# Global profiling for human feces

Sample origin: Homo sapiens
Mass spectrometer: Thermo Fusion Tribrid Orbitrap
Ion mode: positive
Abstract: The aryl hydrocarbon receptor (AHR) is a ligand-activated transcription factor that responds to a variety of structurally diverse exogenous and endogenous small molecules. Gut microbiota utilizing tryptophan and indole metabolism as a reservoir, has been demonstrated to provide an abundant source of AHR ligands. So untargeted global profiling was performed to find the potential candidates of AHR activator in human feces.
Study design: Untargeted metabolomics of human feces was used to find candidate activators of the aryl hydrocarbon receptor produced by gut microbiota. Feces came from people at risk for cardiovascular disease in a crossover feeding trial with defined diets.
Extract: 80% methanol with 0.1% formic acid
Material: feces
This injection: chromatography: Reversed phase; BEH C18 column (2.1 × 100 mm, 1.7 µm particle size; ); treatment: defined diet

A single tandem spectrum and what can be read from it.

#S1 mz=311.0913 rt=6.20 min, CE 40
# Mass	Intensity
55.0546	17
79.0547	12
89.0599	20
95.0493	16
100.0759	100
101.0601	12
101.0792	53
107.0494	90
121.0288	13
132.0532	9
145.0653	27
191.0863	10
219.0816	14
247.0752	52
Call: Tentative composition C18H15O5+. (p = 0.62).
Assigned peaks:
m/z 247.0752 C17H11O2+ (CH2O2 + H2O lost)
m/z 219.0816 C16H11O+ (C2H4O4 lost)
m/z 191.0863 C15H11+
m/z 145.0653 C10H9O+
m/z 121.0288 C7H5O2+
m/z 107.0494 C7H7O+
m/z 95.0493 C6H7O+
m/z 79.0547 C6H7+
m/z 55.0546 C4H7+
